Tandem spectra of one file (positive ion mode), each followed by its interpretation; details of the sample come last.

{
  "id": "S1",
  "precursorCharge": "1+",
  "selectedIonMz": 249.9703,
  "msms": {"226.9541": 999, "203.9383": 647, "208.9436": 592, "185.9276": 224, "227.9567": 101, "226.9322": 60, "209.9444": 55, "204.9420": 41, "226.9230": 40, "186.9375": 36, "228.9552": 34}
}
Reads as inorganic or metal-containing ion. It comes off at 490 s.

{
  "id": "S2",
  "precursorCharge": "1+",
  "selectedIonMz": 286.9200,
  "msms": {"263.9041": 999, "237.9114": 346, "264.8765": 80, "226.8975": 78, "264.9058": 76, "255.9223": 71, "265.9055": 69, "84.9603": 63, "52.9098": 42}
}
Reads as inorganic or metal-containing ion. It comes off at 495 s.

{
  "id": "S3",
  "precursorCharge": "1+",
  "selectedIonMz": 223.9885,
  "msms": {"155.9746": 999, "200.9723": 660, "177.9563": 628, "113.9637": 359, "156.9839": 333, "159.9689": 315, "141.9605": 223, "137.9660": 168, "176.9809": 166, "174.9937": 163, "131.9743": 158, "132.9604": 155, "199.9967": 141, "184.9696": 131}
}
Reads as inorganic or metal-containing ion. It comes off at 494 s.

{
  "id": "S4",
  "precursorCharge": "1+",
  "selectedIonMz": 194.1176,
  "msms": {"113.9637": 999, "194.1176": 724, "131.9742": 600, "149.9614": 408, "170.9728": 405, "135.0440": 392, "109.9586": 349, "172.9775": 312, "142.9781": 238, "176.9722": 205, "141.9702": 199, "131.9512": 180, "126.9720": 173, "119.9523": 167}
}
Reads as inorganic or metal-containing ion. It comes off at 486 s.

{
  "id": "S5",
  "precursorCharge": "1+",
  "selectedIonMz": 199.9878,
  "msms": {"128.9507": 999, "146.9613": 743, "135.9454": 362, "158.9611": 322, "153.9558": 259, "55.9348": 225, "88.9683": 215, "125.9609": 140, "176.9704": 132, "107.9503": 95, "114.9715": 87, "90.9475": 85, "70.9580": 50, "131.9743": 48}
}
Reads as inorganic or metal-containing ion. It comes off at 486 s.

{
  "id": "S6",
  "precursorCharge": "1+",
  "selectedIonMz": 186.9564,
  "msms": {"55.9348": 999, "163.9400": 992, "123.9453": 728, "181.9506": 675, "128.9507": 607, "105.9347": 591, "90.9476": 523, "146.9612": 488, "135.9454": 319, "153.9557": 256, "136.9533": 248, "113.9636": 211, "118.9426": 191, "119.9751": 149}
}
Reads as inorganic or metal-containing ion. It comes off at 497 s.

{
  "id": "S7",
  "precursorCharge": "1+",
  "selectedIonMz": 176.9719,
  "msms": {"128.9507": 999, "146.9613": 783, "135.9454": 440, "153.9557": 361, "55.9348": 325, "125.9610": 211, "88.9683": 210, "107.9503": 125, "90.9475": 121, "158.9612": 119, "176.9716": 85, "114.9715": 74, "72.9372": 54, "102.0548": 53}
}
Reads as inorganic or metal-containing ion. It comes off at 484 s.

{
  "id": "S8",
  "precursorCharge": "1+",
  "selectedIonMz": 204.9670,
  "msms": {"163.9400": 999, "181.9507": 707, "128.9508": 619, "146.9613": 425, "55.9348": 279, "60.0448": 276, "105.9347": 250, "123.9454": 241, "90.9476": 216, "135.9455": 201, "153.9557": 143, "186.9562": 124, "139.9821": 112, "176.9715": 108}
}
Reads as inorganic or metal-containing ion. It comes off at 494 s.

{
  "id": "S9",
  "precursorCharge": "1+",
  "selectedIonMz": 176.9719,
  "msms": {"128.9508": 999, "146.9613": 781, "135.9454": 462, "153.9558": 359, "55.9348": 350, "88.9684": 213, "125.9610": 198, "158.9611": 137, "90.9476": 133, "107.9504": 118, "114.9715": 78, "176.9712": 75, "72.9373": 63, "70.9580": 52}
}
Reads as inorganic or metal-containing ion. It comes off at 496 s.

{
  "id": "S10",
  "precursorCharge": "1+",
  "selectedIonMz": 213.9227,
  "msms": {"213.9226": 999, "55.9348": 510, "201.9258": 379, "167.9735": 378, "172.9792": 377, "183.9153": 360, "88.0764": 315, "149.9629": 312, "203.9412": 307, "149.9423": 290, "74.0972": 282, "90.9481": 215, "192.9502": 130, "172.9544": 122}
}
Reads as inorganic or metal-containing ion. It comes off at 494 s.

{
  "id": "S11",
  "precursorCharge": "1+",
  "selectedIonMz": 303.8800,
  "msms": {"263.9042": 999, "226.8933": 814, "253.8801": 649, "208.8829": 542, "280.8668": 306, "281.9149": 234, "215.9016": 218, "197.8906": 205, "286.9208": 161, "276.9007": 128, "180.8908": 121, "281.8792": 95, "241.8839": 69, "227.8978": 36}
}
Reads as inorganic or metal-containing ion. It comes off at 491 s.

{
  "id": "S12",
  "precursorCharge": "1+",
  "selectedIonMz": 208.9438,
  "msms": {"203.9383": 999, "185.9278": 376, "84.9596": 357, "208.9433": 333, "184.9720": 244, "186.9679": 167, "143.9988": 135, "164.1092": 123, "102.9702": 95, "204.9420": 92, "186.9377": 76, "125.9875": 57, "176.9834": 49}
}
Reads as inorganic or metal-containing ion. It comes off at 491 s.

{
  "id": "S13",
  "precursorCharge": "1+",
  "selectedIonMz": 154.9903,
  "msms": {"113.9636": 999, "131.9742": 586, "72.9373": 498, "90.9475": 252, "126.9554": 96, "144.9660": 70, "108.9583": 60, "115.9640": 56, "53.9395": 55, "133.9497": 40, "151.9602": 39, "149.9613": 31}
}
Reads as inorganic or metal-containing ion. It comes off at 498 s.

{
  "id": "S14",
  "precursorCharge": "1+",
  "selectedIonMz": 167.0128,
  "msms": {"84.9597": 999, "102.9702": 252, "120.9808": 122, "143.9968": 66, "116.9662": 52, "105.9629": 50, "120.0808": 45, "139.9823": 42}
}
Reads as inorganic or metal-containing ion. It comes off at 496 s.

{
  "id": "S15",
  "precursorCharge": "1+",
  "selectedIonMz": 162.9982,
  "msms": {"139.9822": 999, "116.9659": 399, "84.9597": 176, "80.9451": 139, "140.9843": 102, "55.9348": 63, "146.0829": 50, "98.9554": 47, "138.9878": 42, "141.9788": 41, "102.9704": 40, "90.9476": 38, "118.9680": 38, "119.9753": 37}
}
Reads as inorganic or metal-containing ion. It comes off at 485 s.

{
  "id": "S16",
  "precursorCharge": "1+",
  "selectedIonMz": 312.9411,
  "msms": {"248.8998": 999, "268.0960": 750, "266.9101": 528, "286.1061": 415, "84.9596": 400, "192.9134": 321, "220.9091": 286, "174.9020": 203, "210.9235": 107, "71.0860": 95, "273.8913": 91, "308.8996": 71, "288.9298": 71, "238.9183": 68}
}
Reads as inorganic or metal-containing ion. It comes off at 483 s.

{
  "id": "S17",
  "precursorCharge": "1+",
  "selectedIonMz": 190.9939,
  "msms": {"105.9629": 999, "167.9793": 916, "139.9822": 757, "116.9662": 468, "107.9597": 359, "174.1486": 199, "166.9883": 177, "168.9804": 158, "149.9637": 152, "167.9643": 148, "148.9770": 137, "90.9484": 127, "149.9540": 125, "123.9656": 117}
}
Reads as inorganic or metal-containing ion. It comes off at 488 s.

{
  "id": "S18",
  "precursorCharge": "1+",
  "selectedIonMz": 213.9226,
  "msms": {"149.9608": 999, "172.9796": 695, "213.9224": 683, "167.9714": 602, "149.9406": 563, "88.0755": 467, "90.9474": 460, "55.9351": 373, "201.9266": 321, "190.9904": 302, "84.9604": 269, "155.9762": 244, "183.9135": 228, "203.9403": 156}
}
Reads as inorganic or metal-containing ion. It comes off at 484 s.

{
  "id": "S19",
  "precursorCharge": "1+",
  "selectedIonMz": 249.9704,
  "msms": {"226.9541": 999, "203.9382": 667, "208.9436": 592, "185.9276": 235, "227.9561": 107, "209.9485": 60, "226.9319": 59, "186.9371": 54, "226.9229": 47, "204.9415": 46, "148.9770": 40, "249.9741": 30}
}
Reads as inorganic or metal-containing ion. It comes off at 479 s.

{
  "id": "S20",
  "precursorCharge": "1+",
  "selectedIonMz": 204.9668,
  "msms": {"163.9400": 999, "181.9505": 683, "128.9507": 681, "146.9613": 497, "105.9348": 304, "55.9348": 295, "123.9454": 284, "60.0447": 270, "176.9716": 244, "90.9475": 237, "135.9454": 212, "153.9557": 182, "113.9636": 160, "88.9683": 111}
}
Reads as inorganic or metal-containing ion. It comes off at 483 s.

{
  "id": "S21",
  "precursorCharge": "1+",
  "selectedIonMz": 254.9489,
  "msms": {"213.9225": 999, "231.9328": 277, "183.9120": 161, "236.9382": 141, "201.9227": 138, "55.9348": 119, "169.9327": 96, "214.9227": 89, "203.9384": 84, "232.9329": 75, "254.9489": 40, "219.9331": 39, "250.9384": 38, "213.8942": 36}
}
Reads as inorganic or metal-containing ion. It comes off at 481 s.

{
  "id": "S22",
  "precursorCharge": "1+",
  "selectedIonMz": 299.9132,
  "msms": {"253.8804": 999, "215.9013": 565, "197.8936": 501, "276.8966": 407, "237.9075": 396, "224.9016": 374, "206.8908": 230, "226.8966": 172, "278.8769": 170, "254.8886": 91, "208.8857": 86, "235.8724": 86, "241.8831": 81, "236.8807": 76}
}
Reads as inorganic or metal-containing ion. It comes off at 480 s.

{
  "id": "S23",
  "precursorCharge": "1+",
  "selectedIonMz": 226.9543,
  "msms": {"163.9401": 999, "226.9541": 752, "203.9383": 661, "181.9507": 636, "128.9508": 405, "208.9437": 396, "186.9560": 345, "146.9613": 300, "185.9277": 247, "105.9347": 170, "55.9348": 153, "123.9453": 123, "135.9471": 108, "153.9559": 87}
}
Reads as inorganic or metal-containing ion. It comes off at 489 s.

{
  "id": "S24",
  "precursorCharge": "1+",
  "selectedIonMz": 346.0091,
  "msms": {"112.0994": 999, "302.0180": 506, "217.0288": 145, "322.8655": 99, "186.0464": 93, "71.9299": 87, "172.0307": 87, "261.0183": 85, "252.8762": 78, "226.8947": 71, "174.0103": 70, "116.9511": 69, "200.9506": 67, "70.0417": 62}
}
Reads as inorganic or metal-containing ion. A better scan would help confirm this. It comes off at 483 s.

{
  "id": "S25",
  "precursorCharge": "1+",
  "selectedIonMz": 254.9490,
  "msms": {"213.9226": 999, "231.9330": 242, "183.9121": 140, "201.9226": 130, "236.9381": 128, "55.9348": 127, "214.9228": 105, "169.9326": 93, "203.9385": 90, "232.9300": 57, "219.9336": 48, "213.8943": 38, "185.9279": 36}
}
Reads as inorganic or metal-containing ion. It comes off at 491 s.

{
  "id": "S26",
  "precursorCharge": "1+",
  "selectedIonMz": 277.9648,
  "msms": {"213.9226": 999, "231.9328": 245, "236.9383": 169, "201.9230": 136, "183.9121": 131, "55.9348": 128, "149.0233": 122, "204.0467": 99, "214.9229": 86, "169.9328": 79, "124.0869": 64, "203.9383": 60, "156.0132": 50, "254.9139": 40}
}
Reads as inorganic or metal-containing ion. It comes off at 490 s.

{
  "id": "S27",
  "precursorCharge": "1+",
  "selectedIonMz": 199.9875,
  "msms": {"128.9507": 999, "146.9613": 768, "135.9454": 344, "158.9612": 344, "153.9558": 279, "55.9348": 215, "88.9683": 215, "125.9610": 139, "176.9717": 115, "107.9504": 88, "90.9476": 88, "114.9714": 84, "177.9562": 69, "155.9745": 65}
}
Reads as inorganic or metal-containing ion. It comes off at 497 s.

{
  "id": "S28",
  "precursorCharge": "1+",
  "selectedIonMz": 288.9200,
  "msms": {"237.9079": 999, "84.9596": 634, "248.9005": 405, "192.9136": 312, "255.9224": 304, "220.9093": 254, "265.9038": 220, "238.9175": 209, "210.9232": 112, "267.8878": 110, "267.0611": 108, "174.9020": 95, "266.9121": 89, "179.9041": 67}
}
Reads as inorganic or metal-containing ion. It comes off at 487 s.

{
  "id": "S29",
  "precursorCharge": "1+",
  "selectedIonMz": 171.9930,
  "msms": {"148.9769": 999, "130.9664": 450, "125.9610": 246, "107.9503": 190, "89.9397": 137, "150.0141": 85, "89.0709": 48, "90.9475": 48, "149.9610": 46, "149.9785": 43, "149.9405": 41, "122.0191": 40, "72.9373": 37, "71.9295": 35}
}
Reads as inorganic or metal-containing ion. It comes off at 489 s.

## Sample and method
Species: Homo sapiens
Mass spectrometer: Q Exactive
Preparation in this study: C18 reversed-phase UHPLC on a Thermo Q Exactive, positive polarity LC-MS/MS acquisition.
Method: C18 RP-UHPLC, positive mode, Q Exactive
Material: blood plasma
Dataset: ONR HumanStudy
